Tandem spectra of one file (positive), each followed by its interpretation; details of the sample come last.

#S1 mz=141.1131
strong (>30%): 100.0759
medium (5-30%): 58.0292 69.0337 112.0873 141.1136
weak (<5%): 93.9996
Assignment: Ion formula probably C6H13N4+. Some main peaks are unassigned, so the spectrum may be mixed. RT = 1432 s CE 53.

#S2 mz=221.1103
strong (>30%): 90.0378 [C3H8NS+] 221.1109 [C12H17N2S+ precursor]
medium (5-30%): 71.9907 [C2H2NS+] 103.0550 [C8H7+] 128.9094 145.0355 171.8305
Assignment: Likely Xylazine, Cc1cccc(C)c1NC1=NCCCS1 or a close isomer (C12H16N2S, [M+H]+). RT = 1429 s CE 53.
Structure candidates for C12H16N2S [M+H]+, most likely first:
- Xylazine, Cc1cccc(C)c1NC1=NCCCS1, p=0.43
- other, p=0.57

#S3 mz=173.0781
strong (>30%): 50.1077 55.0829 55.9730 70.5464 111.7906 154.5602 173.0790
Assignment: Ion formula probably C6H14NaO4+. Another ion of the same compound would help confirm this. Some main peaks are unassigned, so the spectrum may be mixed. RT = 1429 s CE 53.

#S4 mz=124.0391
strong (>30%): 80.0499 [C5H6N+ loss of CO2] 96.0447 [C5H6NO+ loss of CO] 124.0395 [C6H6NO2+ precursor]
medium (5-30%): 81.0531 104.0663
Assignment: Tentatively nicotinic acid, O=C(O)c1cccnc1 or a related isomer (C6H5NO2, [M+H]+). Class: Pyridines and derivatives. The spectrum may be mixed. RT = 1423 s CE 53.
Structure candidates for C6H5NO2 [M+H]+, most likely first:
- nicotinic acid, O=C(O)c1cccnc1, p=0.48
- Isonicotinic acid, O=C(O)c1ccncc1, p=0.23
- other, p=0.29

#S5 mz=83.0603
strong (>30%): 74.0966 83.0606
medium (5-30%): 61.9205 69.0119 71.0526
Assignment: Ion formula probably C4H7N2+. RT = 1432 s CE 53.

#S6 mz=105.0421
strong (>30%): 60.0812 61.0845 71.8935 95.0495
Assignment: The ion is C4H6N2Na+. Another ion of the same compound would help confirm this. RT = 1426 s CE 53.

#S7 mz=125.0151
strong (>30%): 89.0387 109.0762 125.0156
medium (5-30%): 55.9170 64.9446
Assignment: Ion formula probably C7H6Cl+. A better scan would help confirm this. RT = 1429 s CE 53.

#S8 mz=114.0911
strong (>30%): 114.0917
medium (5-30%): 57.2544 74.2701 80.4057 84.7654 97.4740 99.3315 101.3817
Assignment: The ion is C6H12NO+. A better scan would help confirm this. The spectrum may be mixed. RT = 1423 s CE 53.

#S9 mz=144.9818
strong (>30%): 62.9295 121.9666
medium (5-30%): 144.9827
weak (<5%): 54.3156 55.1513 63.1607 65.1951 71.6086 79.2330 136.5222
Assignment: Reads as inorganic or metal-containing ion. RT = 1422 s CE 53.

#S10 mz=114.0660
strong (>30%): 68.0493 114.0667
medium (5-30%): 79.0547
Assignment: The ion is C4H8N3O+. A better scan would help confirm this. The spectrum may be mixed. RT = 1426 s CE 53.

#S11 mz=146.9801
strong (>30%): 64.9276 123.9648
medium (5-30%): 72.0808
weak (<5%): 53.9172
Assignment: Reads as inorganic or metal-containing ion. RT = 1429 s CE 53.

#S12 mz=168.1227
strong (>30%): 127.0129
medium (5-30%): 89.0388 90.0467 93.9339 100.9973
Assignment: Ion formula probably C6H18NO4+. Some main peaks are unassigned, so the spectrum may be mixed. The spectrum may be mixed. RT = 1429 s CE 53.

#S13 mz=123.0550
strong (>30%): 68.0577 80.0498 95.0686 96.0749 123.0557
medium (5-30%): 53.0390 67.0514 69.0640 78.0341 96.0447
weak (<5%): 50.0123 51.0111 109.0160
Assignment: The ion is C6H7N2O+. The spectrum may be mixed. RT = 1422 s CE 53.

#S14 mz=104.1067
strong (>30%): 60.0812 [C3H10N+ loss of C2H4O] 104.1073 [C5H14NO+ precursor]
medium (5-30%): 58.0656 [C3H8N+ loss of C2H6O]
weak (<5%): 59.0735 68.1020 89.9269
Assignment: [M]+ of C5H14NO; best candidate, uncertain: Choline, C[N+](C)(C)CCO. RT = 1425 s CE 53.
Structure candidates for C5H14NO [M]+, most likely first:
- Choline, C[N+](C)(C)CCO, p=0.67
- other, p=0.33

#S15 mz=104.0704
strong (>30%): 58.0656 [C3H8N+ loss of CH2O2] 60.0812 [C3H10N+ loss of CO2]
medium (5-30%): 59.0734
weak (<5%): 104.0710 [C4H10NO2+ precursor]
Assignment: Ion C4H10NO2+, likely [M+H]+ of C4H9NO2; structure open. The spectrum may be mixed. RT = 1423 s CE 53.

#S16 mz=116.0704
strong (>30%): 70.0654 [C4H8N+ loss of CH2O2]
medium (5-30%): 71.0130 [C3H3O2+ loss of C2H7N] 88.0395 [C3H6NO2+ loss of C2H4] 116.0711 [C5H10NO2+ precursor]
weak (<5%): 50.9013 58.0656
Assignment: [M+H]+ of C5H9NO2; best candidate, uncertain: Proline, O=C(O)C1CCCN1. RT = 1422 s CE 53.
Structure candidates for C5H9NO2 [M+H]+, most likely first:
- Proline, O=C(O)C1CCCN1, p=0.59
- other, p=0.41

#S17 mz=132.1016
strong (>30%): 86.0967 [C5H12N+ loss of CH2O2]
medium (5-30%): 51.3161 51.3542 72.6716 72.6886 72.9993 75.6752 96.1455 113.4465
Assignment: Ion C6H14NO2+, likely [M+H]+ of C6H13NO2; structure open. A better scan would help confirm this. RT = 1422 s CE 53.
Structure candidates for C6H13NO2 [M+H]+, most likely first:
- Leucine, CC(C)CC(N)C(=O)O, p=0.45
- Isoleucine, CCC(C)C(N)C(=O)O, p=0.06
- other, p=0.49

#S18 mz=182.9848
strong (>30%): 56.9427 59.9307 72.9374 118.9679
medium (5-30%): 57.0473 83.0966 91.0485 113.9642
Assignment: Reads as inorganic or metal-containing ion. RT = 1422 s CE 53.

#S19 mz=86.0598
strong (>30%): 56.0500 [C3H6N+ loss of CH2O] 71.0732 86.0602 [C4H8NO+ precursor]
medium (5-30%): 58.0656 [C3H8N+ loss of CO] 68.0497 [C4H6N+ loss of H2O] 81.1154
Assignment: The ion is C4H8NO+. The spectrum may be mixed. RT = 1429 s CE 53.
Structure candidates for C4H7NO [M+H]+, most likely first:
- 2-Methyl-2-oxazoline, CC1=NCCO1, p=0.10
- 3-methylaziridine-2-carbaldehyde, CC1NC1C=O, p=0.04
- other, p=0.86

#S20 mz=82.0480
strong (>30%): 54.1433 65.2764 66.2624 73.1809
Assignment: The ion is C4H5N2+. The selected precursor is its M+1 isotope peak. RT = 1426 s CE 53.

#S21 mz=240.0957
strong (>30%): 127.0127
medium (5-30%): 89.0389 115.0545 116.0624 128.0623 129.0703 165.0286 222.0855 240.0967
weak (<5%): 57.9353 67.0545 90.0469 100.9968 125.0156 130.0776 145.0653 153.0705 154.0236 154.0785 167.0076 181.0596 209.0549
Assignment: The ion is C13H17ClNO+. The selected precursor is its M+2 isotope peak. RT = 1425 s CE 53.

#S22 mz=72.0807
strong (>30%): 72.0810
medium (5-30%): 55.0547 [C4H7+ loss of NH3] 56.0500 [C3H6N+ loss of CH4] 57.0577
weak (<5%): 53.6116 62.6529 69.5298 70.0651 70.0771 70.5314
Assignment: The ion is C4H10N+. RT = 1429 s CE 53.

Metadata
Organism or sample type: Rattus norvegicus
Acquired on: Thermo Q Exactive Orbitrap
Run details: treatment: vehicle (saline); time: 3 weeks treatment; material: serum; health: chronic social isolation (depression model); chromatography: HILIC; SeQuant ZIC-HILIC (150 x 2.1mm,5um); group: Chronic social isolation
Dataset: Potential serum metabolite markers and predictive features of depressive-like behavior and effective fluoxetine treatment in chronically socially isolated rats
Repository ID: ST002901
